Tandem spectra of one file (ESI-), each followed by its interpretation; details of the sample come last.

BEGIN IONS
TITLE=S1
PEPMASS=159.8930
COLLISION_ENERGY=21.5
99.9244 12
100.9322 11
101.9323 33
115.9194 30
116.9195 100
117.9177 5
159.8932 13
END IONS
Reads as inorganic or metal-containing ion. Estimated probability 0.80. The spectrum may be mixed. RT 2443 s.

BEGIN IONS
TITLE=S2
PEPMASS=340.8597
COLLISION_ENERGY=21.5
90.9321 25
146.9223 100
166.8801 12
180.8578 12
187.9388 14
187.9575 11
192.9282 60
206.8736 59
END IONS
Reads as inorganic or metal-containing ion. Estimated probability 0.80. RT 2440 s.

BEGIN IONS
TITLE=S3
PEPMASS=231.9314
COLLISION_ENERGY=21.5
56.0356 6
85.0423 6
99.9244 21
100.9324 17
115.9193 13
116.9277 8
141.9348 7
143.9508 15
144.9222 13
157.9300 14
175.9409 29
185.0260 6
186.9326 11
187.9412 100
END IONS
Reads as inorganic or metal-containing ion. Estimated probability 0.80. RT 2441 s.

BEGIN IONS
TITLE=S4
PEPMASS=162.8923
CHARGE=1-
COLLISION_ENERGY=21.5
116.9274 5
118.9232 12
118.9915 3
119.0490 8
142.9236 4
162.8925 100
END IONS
Reads as inorganic or metal-containing ion. A better scan would help confirm this. Estimated probability 0.78. The spectrum may be mixed. RT 2442 s.

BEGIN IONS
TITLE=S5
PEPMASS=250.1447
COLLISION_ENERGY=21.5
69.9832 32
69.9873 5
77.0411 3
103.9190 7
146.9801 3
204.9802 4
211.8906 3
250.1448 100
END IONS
Reads as inorganic or metal-containing ion. A better scan would help confirm this. Estimated probability 0.78. RT 2443 s.

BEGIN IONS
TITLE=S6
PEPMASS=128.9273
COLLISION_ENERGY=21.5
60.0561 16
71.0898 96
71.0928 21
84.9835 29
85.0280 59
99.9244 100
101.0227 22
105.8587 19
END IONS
Reads as inorganic or metal-containing ion. A better scan would help confirm this. Estimated probability 0.78. The spectrum may be mixed. RT 2442 s.

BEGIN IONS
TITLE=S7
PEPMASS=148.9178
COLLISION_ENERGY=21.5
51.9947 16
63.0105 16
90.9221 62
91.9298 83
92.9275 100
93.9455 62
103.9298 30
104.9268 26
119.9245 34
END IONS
Reads as inorganic or metal-containing ion. Estimated probability 0.80. RT 2444 s.

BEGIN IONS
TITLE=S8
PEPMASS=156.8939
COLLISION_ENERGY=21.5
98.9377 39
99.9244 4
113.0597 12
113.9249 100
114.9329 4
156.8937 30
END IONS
Reads as inorganic or metal-containing ion. Estimated probability 0.80. The spectrum may be mixed. RT 2442 s.

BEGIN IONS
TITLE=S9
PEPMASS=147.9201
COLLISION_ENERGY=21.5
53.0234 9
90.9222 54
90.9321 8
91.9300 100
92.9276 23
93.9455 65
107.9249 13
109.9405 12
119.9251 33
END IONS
Reads as inorganic or metal-containing ion. Estimated probability 0.80. RT 2444 s.

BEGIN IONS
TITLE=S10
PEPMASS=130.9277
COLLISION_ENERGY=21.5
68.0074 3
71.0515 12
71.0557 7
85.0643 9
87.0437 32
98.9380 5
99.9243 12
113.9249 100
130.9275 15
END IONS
Reads as inorganic or metal-containing ion. Estimated probability 0.80. RT 2442 s.

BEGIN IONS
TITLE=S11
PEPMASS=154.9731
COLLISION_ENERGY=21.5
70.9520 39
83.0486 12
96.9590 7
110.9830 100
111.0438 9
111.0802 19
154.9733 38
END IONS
Reads as inorganic or metal-containing ion. Estimated probability 0.80. RT 2442 s.

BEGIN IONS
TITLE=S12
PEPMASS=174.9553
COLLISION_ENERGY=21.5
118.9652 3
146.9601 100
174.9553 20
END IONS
Reads as inorganic or metal-containing ion. Estimated probability 0.80. RT 2440 s.

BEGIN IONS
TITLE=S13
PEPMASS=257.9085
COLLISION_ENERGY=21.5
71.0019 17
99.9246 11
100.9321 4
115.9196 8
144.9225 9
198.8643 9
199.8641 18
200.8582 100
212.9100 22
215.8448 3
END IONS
Reads as inorganic or metal-containing ion. Estimated probability 0.80. RT 2443 s.

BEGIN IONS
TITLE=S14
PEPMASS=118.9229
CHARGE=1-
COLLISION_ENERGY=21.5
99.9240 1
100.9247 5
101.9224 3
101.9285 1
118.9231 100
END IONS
Reads as inorganic or metal-containing ion. Estimated probability 0.80. RT 2441 s.

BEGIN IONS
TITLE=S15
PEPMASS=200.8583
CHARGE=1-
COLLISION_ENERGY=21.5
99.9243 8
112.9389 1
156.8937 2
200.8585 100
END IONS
Reads as inorganic or metal-containing ion. A better scan would help confirm this. Estimated probability 0.78. RT 2441 s.

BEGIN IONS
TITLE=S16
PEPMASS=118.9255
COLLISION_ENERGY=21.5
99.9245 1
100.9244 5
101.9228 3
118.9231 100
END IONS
Reads as inorganic or metal-containing ion. Estimated probability 0.80. RT 2443 s.

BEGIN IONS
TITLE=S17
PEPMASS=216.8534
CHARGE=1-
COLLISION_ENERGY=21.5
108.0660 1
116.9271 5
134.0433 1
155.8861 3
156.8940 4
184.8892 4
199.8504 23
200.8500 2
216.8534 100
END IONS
Reads as inorganic or metal-containing ion. Estimated probability 0.80. RT 2441 s.

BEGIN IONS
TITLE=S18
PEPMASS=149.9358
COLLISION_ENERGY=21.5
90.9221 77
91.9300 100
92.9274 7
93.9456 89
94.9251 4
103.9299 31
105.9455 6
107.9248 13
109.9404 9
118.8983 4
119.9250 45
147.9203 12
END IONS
Reads as inorganic or metal-containing ion. Estimated probability 0.80. RT 2440 s.

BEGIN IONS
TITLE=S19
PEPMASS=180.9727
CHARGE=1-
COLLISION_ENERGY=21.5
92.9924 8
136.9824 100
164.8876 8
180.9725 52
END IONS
Reads as inorganic or metal-containing ion. Estimated probability 0.80. RT 2444 s.

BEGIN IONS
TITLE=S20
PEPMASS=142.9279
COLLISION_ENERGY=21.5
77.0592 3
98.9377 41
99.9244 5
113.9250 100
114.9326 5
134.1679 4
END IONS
Reads as inorganic or metal-containing ion. Estimated probability 0.80. RT 2440 s.

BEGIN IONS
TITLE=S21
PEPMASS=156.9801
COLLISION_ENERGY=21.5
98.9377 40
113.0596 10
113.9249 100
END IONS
Reads as inorganic or metal-containing ion. Estimated probability 0.80. RT 2442 s.

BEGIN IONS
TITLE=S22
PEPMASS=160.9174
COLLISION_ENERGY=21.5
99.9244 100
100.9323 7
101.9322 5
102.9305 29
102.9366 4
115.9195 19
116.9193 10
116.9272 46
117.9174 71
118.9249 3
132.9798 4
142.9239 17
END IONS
Reads as inorganic or metal-containing ion. Estimated probability 0.80. The spectrum may be mixed. RT 2443 s.

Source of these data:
Sample origin: Solanum lycopersicum
Instrument: Thermo Q Exactive Plus Orbitrap
Treatment: hypoxia (48 h waterlogging)
Extract: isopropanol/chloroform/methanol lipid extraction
Strain: Moneymaker
Method: C30 reversed phase, negative mode
Material: roots
Dataset: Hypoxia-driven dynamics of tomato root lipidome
